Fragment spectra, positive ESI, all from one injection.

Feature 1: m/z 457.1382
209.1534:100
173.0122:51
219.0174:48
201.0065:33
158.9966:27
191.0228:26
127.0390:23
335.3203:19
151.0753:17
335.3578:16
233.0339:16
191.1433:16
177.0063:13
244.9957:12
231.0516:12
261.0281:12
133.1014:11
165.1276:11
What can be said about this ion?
Low-mass fragments fit 165.1276 C11H17O+, 133.1014 C10H13+. Ranked ion formulas (unconfirmed): C18H25N4O8S+ 0.12. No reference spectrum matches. RT 299 s.

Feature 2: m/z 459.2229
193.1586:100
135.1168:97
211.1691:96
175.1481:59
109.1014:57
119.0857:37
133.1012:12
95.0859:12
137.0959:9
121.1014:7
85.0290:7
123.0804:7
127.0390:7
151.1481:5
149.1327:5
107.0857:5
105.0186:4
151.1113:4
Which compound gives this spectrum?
[M+H]+ of C22H34O10; a weak lead is CC1=CC(=O)CC(C)(C)C1CCC(C)OC1OC(COC(=O)CC(=O)O)C(O)C(O)C1O or something close to it. Estimated probability 0.70. RT 306 s.
Possible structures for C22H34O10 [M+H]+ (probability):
- CC1=CC(=O)CC(C)(C)C1CCC(C)OC1OC(COC(=O)CC(=O)O)C(O)C(O)C1O, p=0.70
- not listed, p=0.30
Assigned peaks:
- m/z 85.0290 C4H5O2+
- m/z 95.0859 C7H11+
- m/z 105.0186 C3H5O4+
- m/z 107.0857 C8H11+
- m/z 109.1014 C8H13+
- m/z 119.0857 C9H11+
- m/z 121.1014 C9H13+
- m/z 123.0804 C8H11O+
- m/z 127.0390 C6H7O3+
- m/z 133.1012 C10H13+
- m/z 135.1168 C10H15+
- m/z 137.0959 C9H13O+
- m/z 149.1327 C11H17+
- m/z 151.1481 C11H19+
- m/z 175.1481 C13H19+
- m/z 193.1586 C13H21O+
- m/z 211.1691 C13H23O2+

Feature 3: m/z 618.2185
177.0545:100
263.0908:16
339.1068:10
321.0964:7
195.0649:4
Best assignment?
[M+NH4]+ of C30H32O13; a weak lead is COc1cc(C=CC(=O)OCC2OC(OC(C)(C)C3Cc4cc5ccc(=O)oc5c(O)c4O3)C(O)C(O)C2O)ccc1O or something close to it. Estimated probability 0.52. RT 308 s.
Possible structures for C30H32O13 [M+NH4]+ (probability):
- COc1cc(C=CC(=O)OCC2OC(OC(C)(C)C3Cc4cc5ccc(=O)oc5c(O)c4O3)C(O)C(O)C2O)ccc1O, p=0.13
- not listed, p=0.87
Assigned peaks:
- m/z 177.0545 C10H9O3+
- m/z 263.0908 C14H15O5+
- m/z 321.0964 C16H17O7+
- m/z 339.1068 C16H19O8+

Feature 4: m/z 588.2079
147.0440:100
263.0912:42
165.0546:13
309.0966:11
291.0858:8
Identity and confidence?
[M+NH4]+ of C29H30O12; a weak lead is Apiumoside, CC(C)(OC1OC(COC(=O)C=Cc2ccc(O)cc2)C(O)C(O)C1O)C1Cc2cc3ccc(=O)oc3c(O)c2O1 or something close to it. Estimated probability 0.51. RT 311 s.
Possible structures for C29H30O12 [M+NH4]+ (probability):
- Apiumoside, CC(C)(OC1OC(COC(=O)C=Cc2ccc(O)cc2)C(O)C(O)C1O)C1Cc2cc3ccc(=O)oc3c(O)c2O1, p=0.22
- not listed, p=0.78
Assigned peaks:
- m/z 147.0440 C9H7O2+
- m/z 165.0546 C9H9O3+
- m/z 263.0912 C14H15O5+
- m/z 291.0858 C15H15O6+
- m/z 309.0966 C15H17O7+

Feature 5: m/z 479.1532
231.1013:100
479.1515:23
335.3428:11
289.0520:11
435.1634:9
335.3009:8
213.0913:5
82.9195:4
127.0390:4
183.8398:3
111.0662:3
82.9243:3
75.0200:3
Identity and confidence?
Tentative composition C21H28NaO11+. A better scan would help confirm this. Estimated probability 0.87. RT 319 s.
Assigned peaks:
- m/z 213.0913 C14H13O2+
- m/z 231.1013 C14H15O3+
- m/z 289.0520 C9H14NaO9+
- m/z 435.1634 C20H28NaO9+
- m/z 479.1515 precursor

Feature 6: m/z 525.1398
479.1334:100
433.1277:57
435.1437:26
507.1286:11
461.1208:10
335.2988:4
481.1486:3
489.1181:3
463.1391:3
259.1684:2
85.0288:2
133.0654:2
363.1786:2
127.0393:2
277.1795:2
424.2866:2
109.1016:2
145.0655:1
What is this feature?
Neutral losses: H2O to 507.1286, CH2O2 to 479.1334. Ranked ion formulas (unconfirmed): C27H25O11+ 0.88. If C27H25O11+: main product ions: 507.1286 C27H23O10+, 479.1334 C26H23O9+, 435.1437 C25H23O7+, 433.1277 C25H21O7+. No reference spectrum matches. RT 328 s.

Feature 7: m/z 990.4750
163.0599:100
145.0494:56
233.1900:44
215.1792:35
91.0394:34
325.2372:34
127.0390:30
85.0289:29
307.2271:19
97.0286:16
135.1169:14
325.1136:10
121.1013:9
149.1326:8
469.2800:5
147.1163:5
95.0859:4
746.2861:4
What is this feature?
Low-mass fragments fit 149.1326 C11H17+, 147.1163 C11H15+, 135.1169 C10H15+, 121.1013 C9H13+, 97.0286 C5H5O2+, 91.0394 C3H7O3+, 85.0289 C4H5O2+. Formula: undetermined. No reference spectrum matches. RT 386 s.

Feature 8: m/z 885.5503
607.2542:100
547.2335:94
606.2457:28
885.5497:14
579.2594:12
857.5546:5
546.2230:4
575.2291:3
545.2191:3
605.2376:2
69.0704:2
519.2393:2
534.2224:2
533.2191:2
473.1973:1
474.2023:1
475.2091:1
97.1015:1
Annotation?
[M+H]+ of C55H72N4O6; a weak lead is Pheophytin-b, C=Cc1c(C)c2cc3nc(c4c5[nH]c(cc6nc(cc1[nH]2)C(C=O)=C6CC)c(C)c5C(=O)C4C(=O)OC)C(CCC(=O)OCC=C(C)CCCC(C)CCCC(C)CCCC(C)C)C3C or something close to it. Estimated probability 0.67. RT 457 s.
Possible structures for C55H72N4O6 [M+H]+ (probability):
- Pheophytin-b, C=Cc1c(C)c2cc3nc(c4c5[nH]c(cc6nc(cc1[nH]2)C(C=O)=C6CC)c(C)c5C(=O)C4C(=O)OC)C(CCC(=O)OCC=C(C)CCCC(C)CCCC(C)CCCC(C)C)C3C, p=0.67
- not listed, p=0.33
Assigned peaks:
- m/z 547.2335 C33H31N4O4+
- m/z 579.2594 C34H35N4O5+
- m/z 606.2457 C35H34N4O6+•
- m/z 607.2542 C35H35N4O6+
- m/z 857.5546 C54H73N4O5+
- m/z 885.5497 precursor

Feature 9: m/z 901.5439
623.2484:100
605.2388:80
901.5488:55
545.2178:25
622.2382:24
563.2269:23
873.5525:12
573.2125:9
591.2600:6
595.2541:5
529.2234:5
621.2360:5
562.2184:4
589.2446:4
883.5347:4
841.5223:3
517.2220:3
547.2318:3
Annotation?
Tentative composition C55H73N4O7+. Estimated probability 0.64. RT 463 s.
Possible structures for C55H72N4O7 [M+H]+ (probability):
- C=Cc1c(C)c2cc3nc(c4c5[nH]c(cc6nc(cc1[nH]2)C(C=O)=C6CC)c(C)c5C(=O)C4(O)C(=O)OC)C(CCC(=O)OCC=C(C)CCCC(C)CCCC(C)CCCC(C)C)C3C, p=0.43
- not listed, p=0.57
Assigned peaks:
- m/z 545.2178 C33H29N4O4+
- m/z 563.2269 C33H31N4O5+
- m/z 573.2125 C34H29N4O5+
- m/z 589.2446 C35H33N4O5+
- m/z 591.2600 C35H35N4O5+
- m/z 595.2541 C34H35N4O6+
- m/z 605.2388 C35H33N4O6+
- m/z 621.2360 C35H33N4O7+
- m/z 623.2484 C35H35N4O7+
- m/z 873.5525 C54H73N4O6+
- m/z 901.5488 precursor

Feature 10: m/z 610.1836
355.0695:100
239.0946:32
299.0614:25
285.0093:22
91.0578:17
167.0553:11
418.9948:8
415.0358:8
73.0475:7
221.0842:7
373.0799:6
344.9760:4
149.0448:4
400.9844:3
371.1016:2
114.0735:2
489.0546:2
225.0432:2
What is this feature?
Reads as siloxane background ion. Estimated probability 0.95. RT 481 s.

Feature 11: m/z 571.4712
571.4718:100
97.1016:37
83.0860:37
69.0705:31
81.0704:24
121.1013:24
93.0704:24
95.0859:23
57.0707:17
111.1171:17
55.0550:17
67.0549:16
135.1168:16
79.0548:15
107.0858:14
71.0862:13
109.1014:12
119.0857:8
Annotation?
Tentative composition C37H63O4+. RT 493 s.
Assigned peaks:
- m/z 55.0550 C4H7+
- m/z 57.0707 C4H9+
- m/z 67.0549 C5H7+
- m/z 69.0705 C5H9+
- m/z 71.0862 C5H11+
- m/z 79.0548 C6H7+
- m/z 81.0704 C6H9+
- m/z 83.0860 C6H11+
- m/z 93.0704 C7H9+
- m/z 95.0859 C7H11+
- m/z 97.1016 C7H13+
- m/z 107.0858 C8H11+
- m/z 109.1014 C8H13+
- m/z 111.1171 C8H15+
- m/z 119.0857 C9H11+
- m/z 121.1013 C9H13+
- m/z 135.1168 C10H15+
- m/z 571.4718 precursor

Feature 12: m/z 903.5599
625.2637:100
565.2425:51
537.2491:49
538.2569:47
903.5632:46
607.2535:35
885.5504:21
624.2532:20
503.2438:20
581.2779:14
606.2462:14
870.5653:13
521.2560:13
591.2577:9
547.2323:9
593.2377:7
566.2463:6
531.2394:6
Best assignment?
[M+H]+ of C55H74N4O7; a weak lead is C=Cc1c(C)c2cc3nc(c4c5nc(cc6[nH]c(cc1[nH]2)c(C)c6CC)C(C)=C5C(=O)OC4(O)C(=O)OC)C(CCC(=O)OCC=C(C)CCCC(C)CCCC(C)CCCC(C)C)C3C or something close to it. Estimated probability 0.62. RT 499 s.
Possible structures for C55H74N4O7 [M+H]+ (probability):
- C=Cc1c(C)c2cc3nc(c4c5nc(cc6[nH]c(cc1[nH]2)c(C)c6CC)C(C)=C5C(=O)OC4(O)C(=O)OC)C(CCC(=O)OCC=C(C)CCCC(C)CCCC(C)CCCC(C)C)C3C, p=0.62
- not listed, p=0.38
Assigned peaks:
- m/z 537.2491 C32H33N4O4+
- m/z 565.2425 C33H33N4O5+
- m/z 581.2779 C34H37N4O5+
- m/z 591.2577 C35H35N4O5+
- m/z 593.2377 C34H33N4O6+
- m/z 606.2462 C37H36NO7+
- m/z 607.2535 C35H35N4O6+
- m/z 625.2637 C35H37N4O7+
- m/z 885.5504 C55H73N4O6+
- m/z 903.5632 precursor

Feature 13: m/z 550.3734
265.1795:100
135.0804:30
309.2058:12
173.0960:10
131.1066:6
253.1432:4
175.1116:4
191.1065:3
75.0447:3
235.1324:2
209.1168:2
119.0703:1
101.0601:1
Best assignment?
[M+NH4]+ of C31H48O7; best candidate, uncertain: CCCCOCCOCC(O)COc1ccc(C(C)(C)c2ccc(OCC(O)COCCCC)cc2)cc1. Estimated probability 0.65. RT 502 s.
Possible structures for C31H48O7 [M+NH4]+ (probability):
- CCCCOCCOCC(O)COc1ccc(C(C)(C)c2ccc(OCC(O)COCCCC)cc2)cc1, p=0.65
- CC(C)COCCOCC(O)COc1ccc(C(C)(C)c2ccc(OCC(O)COCC(C)C)cc2)cc1 (in silico), p=0.03
- not listed, p=0.32
Assigned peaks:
- m/z 131.1066 C7H15O2+
- m/z 135.0804 C9H11O+
- m/z 173.0960 C12H13O+
- m/z 253.1432 C14H21O4+
- m/z 265.1795 C16H25O3+
- m/z 309.2058 C18H29O4+

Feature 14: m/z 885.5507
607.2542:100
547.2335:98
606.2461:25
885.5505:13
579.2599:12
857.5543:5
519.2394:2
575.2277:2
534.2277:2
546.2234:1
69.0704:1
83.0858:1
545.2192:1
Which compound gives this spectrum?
[M+H]+ of C55H72N4O6; a weak lead is Pheophytin-b, C=Cc1c(C)c2cc3nc(c4c5[nH]c(cc6nc(cc1[nH]2)C(C=O)=C6CC)c(C)c5C(=O)C4C(=O)OC)C(CCC(=O)OCC=C(C)CCCC(C)CCCC(C)CCCC(C)C)C3C or something close to it. Estimated probability 0.67. RT 504 s.
Possible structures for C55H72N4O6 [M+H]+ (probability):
- Pheophytin-b, C=Cc1c(C)c2cc3nc(c4c5[nH]c(cc6nc(cc1[nH]2)C(C=O)=C6CC)c(C)c5C(=O)C4C(=O)OC)C(CCC(=O)OCC=C(C)CCCC(C)CCCC(C)CCCC(C)C)C3C, p=0.67
- not listed, p=0.33
Assigned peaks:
- m/z 547.2335 C33H31N4O4+
- m/z 579.2599 C34H35N4O5+
- m/z 606.2461 C35H34N4O6+•
- m/z 607.2542 C35H35N4O6+
- m/z 857.5543 C54H73N4O5+
- m/z 885.5505 precursor

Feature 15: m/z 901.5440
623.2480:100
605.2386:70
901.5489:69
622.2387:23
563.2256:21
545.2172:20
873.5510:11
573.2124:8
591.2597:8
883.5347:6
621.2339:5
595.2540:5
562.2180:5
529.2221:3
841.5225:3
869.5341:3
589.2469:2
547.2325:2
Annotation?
Tentative composition C55H73N4O7+. Estimated probability 0.64. RT 504 s.
Possible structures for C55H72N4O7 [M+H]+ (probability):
- C=Cc1c(C)c2cc3nc(c4c5[nH]c(cc6nc(cc1[nH]2)C(C=O)=C6CC)c(C)c5C(=O)C4(O)C(=O)OC)C(CCC(=O)OCC=C(C)CCCC(C)CCCC(C)CCCC(C)C)C3C, p=0.43
- not listed, p=0.57
Assigned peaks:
- m/z 545.2172 C33H29N4O4+
- m/z 573.2124 C34H29N4O5+
- m/z 591.2597 C35H35N4O5+
- m/z 595.2540 C34H35N4O6+
- m/z 605.2386 C35H33N4O6+
- m/z 621.2339 C35H33N4O7+
- m/z 623.2480 C35H35N4O7+
- m/z 873.5510 C54H73N4O6+
- m/z 883.5347 C55H71N4O6+
- m/z 901.5489 precursor

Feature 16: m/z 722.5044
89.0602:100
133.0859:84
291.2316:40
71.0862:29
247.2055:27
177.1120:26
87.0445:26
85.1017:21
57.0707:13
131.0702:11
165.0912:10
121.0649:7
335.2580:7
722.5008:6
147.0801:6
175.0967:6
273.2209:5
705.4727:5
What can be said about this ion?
[M+NH4]+ of C37H68O12; a weak lead is CCCCCCCCCc1ccc(OCCOCCOCCOCCOCCOCCOCCOCCOCCOCCOCCO)cc1 or something close to it. Estimated probability 0.53. RT 507 s.
Possible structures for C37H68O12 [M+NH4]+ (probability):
- CCCCCCCCCc1ccc(OCCOCCOCCOCCOCCOCCOCCOCCOCCOCCOCCO)cc1, p=0.37
- CCCCCCC(C)(C)c1ccc(OCCOCCOCCOCCOCCOCCOCCOCCOCCOCCOCCO)cc1, p=0.11
- CCC(C)CCC(CC)c1ccc(OCCOCCOCCOCCOCCOCCOCCOCCOCCOCCOCCO)cc1, p=0.06
- not listed, p=0.46
Assigned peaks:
- m/z 57.0707 C4H9+
- m/z 71.0862 C5H11+
- m/z 85.1017 C6H13+
- m/z 87.0445 C4H7O2+
- m/z 89.0602 C4H9O2+
- m/z 121.0649 C8H9O+
- m/z 131.0702 C6H11O3+
- m/z 133.0859 C6H13O3+
- m/z 147.0801 C10H11O+
- m/z 165.0912 C10H13O2+
- m/z 175.0967 C8H15O4+
- m/z 177.1120 C8H17O4+
- m/z 247.2055 C17H27O+
- m/z 273.2209 C19H29O+
- m/z 291.2316 C19H31O2+
- m/z 335.2580 C21H35O3+
- m/z 722.5008 precursor

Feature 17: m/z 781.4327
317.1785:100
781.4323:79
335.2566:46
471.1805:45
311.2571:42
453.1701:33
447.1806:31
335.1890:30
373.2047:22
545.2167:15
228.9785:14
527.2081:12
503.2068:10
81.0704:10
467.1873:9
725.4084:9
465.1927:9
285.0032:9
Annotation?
Low-mass fragments fit 81.0704 C6H9+. Formula: undetermined. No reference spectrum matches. RT 508 s.

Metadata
Species: Levisticum officinale
MS platform: Orbitrap Fusion
Setting: botanical garden, adult live plants
Material: stem
Study: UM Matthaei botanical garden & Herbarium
Keywords: Plant peptides
